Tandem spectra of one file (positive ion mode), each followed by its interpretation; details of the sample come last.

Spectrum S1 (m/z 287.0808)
• 177.067 — 100 "C7H14O3P+";
• 194.969 — 7;
• 195.085 — 6;
• 194.886 — 5;
• 143.027 — 5;
• 195.067 — 4;
• 270.059 — 4;
• 195.023 — 4;
• 195.146 — 4;
• 195.163 — 4;
• 70.921 — 4;
• 195.117 — 3;
• 194.806 — 3;
• 195.001 — 3;
• 154.061 — 3;
• 194.928 — 3;
• 195.195 — 3;
• 194.905 — 3
Which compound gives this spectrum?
Best ion formula, uncertain: C9H21O6P2+. A better scan would help confirm this. RT = 125 s.
Chance of each structure for C9H20O6P2 [M+H]+: CCC1(COP(C)(=O)OC)COP(C)(=O)OC1 24%; not listed 76%

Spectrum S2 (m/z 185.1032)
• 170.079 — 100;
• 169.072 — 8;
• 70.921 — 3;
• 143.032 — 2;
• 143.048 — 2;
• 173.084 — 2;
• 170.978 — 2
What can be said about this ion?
Candidate ion formulas, none certain: C7H13N4O2+ 0.15. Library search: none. RT = 151 s

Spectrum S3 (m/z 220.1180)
• 202.107 — 100 "C9H16NO4+ (H2O lost)";
• 184.097 — 31 "C9H14NO3+ (2 H2O lost)";
• 90.055 — 30 "C3H8NO2+";
• 194.897 — 9;
• 194.979 — 8;
• 195.064 — 8;
• 120.092 — 7;
• 70.921 — 6;
• 174.112 — 6 "C8H16NO3+ (CH2O2 lost)";
• 94.888 — 6;
• 195.118 — 6;
• 194.925 — 6;
• 195.038 — 6;
• 172.932 — 6;
• 195.195 — 5;
• 195.085 — 4;
• 195.145 — 4;
• 195.223 — 4
Which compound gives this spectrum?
Likely pantothenic acid, CC(C)(CO)C(O)C(=O)NCCC(=O)O (C9H17NO5, [M+H]+). RT = 163 s.
Chance of each structure for C9H17NO5 [M+H]+: pantothenic acid, CC(C)(CO)C(O)C(=O)NCCC(=O)O 76%; CC(C)(CO)C(O)C(=O)OCCC(N)=O 3%; not listed 21%

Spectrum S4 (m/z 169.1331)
• 100.075 — 100 "C5H10NO+ (C4H7N lost)";
• 141.138 — 77 "C8H17N2+ (CO lost)";
• 124.112 — 57 "C8H14N+ (CH3NO lost)";
• 151.075 — 18;
• 151.112 — 15;
• 151.038 — 13;
• 125.059 — 12;
• 123.081 — 8 "C8H11O+ (CH6N2 lost)";
• 70.921 — 7;
• 120.105 — 4;
• 120.098 — 4
Which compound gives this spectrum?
Ion C9H17N2O+, likely [M+H]+ of C9H16N2O; structure open. RT = 266 s.
Chance of each structure for C9H16N2O [M+H]+: 2-cyclobutylpiperazine-1-carbaldehyde, O=CN1CCNCC1C1CCC1 14%; 4-ethyl-3-propyl-3,4-dihydropyrazole-2-carbaldehyde, CCCC1C(CC)C=NN1C=O 7%; not listed 79%

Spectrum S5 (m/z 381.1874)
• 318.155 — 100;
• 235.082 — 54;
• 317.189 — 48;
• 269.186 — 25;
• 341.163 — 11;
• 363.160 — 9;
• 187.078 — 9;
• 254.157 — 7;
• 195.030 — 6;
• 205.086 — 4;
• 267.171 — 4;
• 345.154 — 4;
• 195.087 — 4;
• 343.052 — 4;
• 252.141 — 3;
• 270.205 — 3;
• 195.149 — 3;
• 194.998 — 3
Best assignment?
Candidate ion formulas, none certain: C16H33N2O4S2+ 0.21. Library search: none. RT = 278 s

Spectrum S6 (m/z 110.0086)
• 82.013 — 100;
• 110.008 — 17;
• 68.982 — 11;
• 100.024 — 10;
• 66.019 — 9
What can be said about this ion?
Likely magnesium adduct ion: MgC3H4NO2+. RT = 49 s

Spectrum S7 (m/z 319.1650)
• 176.070 — 100 "C10H10NO2+";
• 260.091 — 90 "C14H14NO4+ (C3H9N lost)";
• 130.065 — 79 "C9H8N+";
• 144.101 — 4
Identity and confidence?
Ion C17H23N2O4+, likely [M+H]+ of C17H22N2O4; structure open. RT = 320 s.
Chance of each structure for C17H22N2O4 [M+H]+: C[N+](C)(C)CC(CC(=O)[O-])OC(=O)Cc1c[nH]c2ccccc12 49%; not listed 51%

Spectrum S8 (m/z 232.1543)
• 173.081 — 100 "C8H13O4+ (C3H9N lost)";
• 85.028 — 78 "C4H5O2+";
• 194.932 — 11;
• 195.011 — 11;
• 194.979 — 9;
• 195.067 — 9;
• 195.105 — 7;
• 195.120 — 6;
• 195.188 — 6;
• 195.216 — 6;
• 195.135 — 5;
• 143.021 — 5;
• 70.921 — 5;
• 195.143 — 5;
• 120.110 — 5;
• 159.889 — 4;
• 156.941 — 4;
• 187.926 — 4
Identity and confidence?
The ion is C11H22NO4+. Likely class: Fatty Acyls. A better scan would help confirm this. RT = 176 s

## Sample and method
Species: Homo sapiens
Acquired on: LTQ Orbitrap
Sample metadata: material: urine; method: positive ionization, DDA, LTQ Orbitrap; treatment: blueberry (Vaccinium corymbosum) supplement; time: 0 min
Study: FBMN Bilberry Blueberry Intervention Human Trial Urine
